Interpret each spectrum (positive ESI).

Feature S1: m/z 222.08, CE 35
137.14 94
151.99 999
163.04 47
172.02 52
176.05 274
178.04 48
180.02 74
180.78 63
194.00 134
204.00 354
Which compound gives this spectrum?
Best ion formula, uncertain: C11H12NO4+. This spectrum alone may not be enough to confirm it. Elutes at 42.1 min.

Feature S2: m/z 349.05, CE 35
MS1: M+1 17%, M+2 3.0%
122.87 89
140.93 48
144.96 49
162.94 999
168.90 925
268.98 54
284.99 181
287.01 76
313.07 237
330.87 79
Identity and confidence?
Best ion formula, uncertain: C10H14N4O8P+. This spectrum alone may not be enough to confirm it. Elutes at 48.5 min.

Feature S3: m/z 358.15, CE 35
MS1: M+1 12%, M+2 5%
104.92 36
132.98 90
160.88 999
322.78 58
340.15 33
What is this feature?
Best ion formula, uncertain: C16H24NO8+. This spectrum alone may not be enough to confirm it. Elutes at 41.2 min.

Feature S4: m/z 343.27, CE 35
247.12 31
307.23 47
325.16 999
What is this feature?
Best ion formula, uncertain: C20H39O2S+. This spectrum alone may not be enough to confirm it. Elutes at 54.5 min.

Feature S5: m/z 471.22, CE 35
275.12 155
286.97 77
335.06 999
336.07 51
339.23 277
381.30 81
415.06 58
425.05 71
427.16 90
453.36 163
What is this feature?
Best ion formula, uncertain: C19H31N6O8+. This spectrum alone may not be enough to confirm it. Elutes at 50.7 min.

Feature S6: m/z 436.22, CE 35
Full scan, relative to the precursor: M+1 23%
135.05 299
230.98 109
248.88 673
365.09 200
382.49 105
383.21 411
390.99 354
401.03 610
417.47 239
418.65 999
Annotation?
Best ion formula, uncertain: C19H34NO10+. This spectrum alone may not be enough to confirm it. Elutes at 46.4 min.

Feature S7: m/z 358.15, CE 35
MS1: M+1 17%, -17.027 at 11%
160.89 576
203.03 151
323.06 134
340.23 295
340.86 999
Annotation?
Best ion formula, uncertain: C16H24NO8+. This spectrum alone may not be enough to confirm it. Elutes at 41.8 min.

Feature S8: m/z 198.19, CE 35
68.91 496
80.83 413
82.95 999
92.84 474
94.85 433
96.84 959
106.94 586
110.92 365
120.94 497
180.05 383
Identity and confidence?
Best ion formula, uncertain: C12H24NO+. This spectrum alone may not be enough to confirm it. Elutes at 52.6 min.

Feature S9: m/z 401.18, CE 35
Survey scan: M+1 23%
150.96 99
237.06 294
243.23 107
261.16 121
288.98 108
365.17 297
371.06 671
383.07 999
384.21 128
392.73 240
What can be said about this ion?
Best ion formula, uncertain: C19H29O9+. This spectrum alone may not be enough to confirm it. Elutes at 45.6 min.

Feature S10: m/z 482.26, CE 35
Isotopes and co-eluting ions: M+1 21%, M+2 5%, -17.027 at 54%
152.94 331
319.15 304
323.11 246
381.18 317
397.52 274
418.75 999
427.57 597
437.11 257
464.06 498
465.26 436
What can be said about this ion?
Best ion formula, uncertain: C21H40NO11+. This spectrum alone may not be enough to confirm it. Elutes at 41.4 min.

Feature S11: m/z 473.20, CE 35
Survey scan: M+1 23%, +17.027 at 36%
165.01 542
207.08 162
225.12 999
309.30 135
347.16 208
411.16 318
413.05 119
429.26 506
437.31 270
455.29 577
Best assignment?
Best ion formula, uncertain: C22H33O11+. This spectrum alone may not be enough to confirm it. Elutes at 44.8 min.

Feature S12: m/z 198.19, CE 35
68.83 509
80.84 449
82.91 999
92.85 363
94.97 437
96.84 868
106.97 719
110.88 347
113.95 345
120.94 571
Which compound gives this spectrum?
Best ion formula, uncertain: C12H24NO+. This spectrum alone may not be enough to confirm it. Elutes at 48.0 min.

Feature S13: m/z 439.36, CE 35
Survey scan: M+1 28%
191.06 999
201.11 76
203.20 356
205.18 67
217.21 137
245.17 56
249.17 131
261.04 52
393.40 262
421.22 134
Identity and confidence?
Best ion formula, uncertain: C30H47O2+. This spectrum alone may not be enough to confirm it. Elutes at 54.2 min.

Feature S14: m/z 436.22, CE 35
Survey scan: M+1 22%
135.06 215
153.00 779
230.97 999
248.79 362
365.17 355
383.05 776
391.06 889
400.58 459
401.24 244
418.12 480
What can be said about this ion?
Best ion formula, uncertain: C19H34NO10+. This spectrum alone may not be enough to confirm it. Elutes at 43.6 min.

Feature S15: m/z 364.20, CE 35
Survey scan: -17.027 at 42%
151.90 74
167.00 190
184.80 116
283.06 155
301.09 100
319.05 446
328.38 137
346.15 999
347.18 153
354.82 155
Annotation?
Best ion formula, uncertain: C16H30NO8+. This spectrum alone may not be enough to confirm it. Elutes at 42.9 min.

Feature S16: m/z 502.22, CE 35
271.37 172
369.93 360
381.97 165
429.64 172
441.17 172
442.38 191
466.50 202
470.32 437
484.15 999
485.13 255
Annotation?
Best ion formula, uncertain: C18H36N3O13+. This spectrum alone may not be enough to confirm it. Elutes at 52.3 min.

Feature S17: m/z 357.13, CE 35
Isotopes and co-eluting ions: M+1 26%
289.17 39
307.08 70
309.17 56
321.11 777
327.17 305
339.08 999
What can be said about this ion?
Best ion formula, uncertain: C20H21O6+. This spectrum alone may not be enough to confirm it. Elutes at 47.2 min.

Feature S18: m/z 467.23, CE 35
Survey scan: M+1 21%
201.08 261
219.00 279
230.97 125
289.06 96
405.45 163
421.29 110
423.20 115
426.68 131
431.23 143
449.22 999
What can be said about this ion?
Best ion formula, uncertain: C22H36NaO9+. This spectrum alone may not be enough to confirm it. Confidence 0.66. Elutes at 49.5 min.

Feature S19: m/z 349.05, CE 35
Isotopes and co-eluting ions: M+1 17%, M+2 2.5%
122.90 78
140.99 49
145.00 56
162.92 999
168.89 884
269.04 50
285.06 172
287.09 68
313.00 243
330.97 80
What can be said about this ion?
Best ion formula, uncertain: C10H14N4O8P+. This spectrum alone may not be enough to confirm it. Elutes at 48.9 min.

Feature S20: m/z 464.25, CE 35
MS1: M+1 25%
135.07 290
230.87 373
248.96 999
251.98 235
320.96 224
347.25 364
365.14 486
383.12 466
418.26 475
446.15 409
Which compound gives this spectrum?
Best ion formula, uncertain: C21H38NO10+. This spectrum alone may not be enough to confirm it. Elutes at 46.5 min.

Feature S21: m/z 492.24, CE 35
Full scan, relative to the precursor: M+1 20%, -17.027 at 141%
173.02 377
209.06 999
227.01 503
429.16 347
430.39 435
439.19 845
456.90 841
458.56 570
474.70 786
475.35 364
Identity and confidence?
Best ion formula, uncertain: C22H38NO11+. This spectrum alone may not be enough to confirm it. Elutes at 44.1 min.

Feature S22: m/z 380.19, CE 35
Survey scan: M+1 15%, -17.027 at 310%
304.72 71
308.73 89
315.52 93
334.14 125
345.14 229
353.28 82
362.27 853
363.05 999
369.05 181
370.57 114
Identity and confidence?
Best ion formula, uncertain: C16H30NO9+. This spectrum alone may not be enough to confirm it. Elutes at 40.6 min.

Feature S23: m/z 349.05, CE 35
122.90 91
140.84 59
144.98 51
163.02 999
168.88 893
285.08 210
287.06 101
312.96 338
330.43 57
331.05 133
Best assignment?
Best ion formula, uncertain: C10H14N4O8P+. This spectrum alone may not be enough to confirm it. Elutes at 53.4 min.

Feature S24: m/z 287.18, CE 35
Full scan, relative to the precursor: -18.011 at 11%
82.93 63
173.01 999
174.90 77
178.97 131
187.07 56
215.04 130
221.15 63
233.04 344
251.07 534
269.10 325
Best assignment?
Best ion formula, uncertain: C15H27O5+. This spectrum alone may not be enough to confirm it. Elutes at 52.5 min.

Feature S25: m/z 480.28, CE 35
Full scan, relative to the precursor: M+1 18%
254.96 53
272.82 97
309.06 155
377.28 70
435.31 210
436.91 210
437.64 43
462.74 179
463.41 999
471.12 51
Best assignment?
Best ion formula, uncertain: C22H42NO10+. This spectrum alone may not be enough to confirm it. Elutes at 53.0 min.

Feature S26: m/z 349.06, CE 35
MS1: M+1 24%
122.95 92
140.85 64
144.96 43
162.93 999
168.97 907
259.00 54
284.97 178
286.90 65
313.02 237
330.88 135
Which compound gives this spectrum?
Best ion formula, uncertain: C10H14N4O8P+. This spectrum alone may not be enough to confirm it. Elutes at 50.6 min.

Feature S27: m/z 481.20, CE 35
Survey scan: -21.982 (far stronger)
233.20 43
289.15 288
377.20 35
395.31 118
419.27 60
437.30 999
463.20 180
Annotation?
Best ion formula, uncertain: C22H34NaO10+. This spectrum alone may not be enough to confirm it. Elutes at 50.7 min.

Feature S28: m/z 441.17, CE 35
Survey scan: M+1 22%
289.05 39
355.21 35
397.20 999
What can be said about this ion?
Best ion formula, uncertain: C19H30NaO10+. This spectrum alone may not be enough to confirm it. Elutes at 46.4 min.

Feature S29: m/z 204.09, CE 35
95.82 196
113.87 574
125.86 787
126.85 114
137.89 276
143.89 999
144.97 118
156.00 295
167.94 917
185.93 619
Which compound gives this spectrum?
Best ion formula, uncertain: C8H14NO5+. This spectrum alone may not be enough to confirm it. Elutes at 48.2 min.

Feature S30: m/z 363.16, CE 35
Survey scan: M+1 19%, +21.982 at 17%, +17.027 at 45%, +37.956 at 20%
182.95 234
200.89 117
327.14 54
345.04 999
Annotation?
Best ion formula, uncertain: C16H27O9+. This spectrum alone may not be enough to confirm it. Elutes at 41.0 min.

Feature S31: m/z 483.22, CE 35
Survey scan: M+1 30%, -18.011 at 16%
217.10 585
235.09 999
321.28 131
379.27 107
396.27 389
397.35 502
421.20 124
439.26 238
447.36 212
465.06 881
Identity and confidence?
Best ion formula, uncertain: C24H35O10+. This spectrum alone may not be enough to confirm it. Elutes at 46.8 min.

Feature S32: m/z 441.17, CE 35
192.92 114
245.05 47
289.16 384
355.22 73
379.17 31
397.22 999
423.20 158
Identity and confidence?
Best ion formula, uncertain: C19H30NaO10+. This spectrum alone may not be enough to confirm it. Elutes at 45.5 min.

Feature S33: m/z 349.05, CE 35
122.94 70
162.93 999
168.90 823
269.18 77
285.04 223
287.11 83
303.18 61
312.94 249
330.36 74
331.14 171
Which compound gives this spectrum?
Best ion formula, uncertain: C10H14N4O8P+. This spectrum alone may not be enough to confirm it. Elutes at 51.2 min.

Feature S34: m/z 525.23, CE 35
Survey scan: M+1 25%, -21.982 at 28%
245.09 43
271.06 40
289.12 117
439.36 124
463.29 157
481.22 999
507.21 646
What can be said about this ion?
Best ion formula, uncertain: C24H38NaO11+. This spectrum alone may not be enough to confirm it. Elutes at 49.5 min.

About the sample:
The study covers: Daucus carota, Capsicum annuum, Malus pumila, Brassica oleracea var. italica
MS platform: LTQ-FT (Thermo Fisher Scientific)
Sample: isolate: KDRI2022_SE62_KP003; organism: Daucus carota; tissue: root
Data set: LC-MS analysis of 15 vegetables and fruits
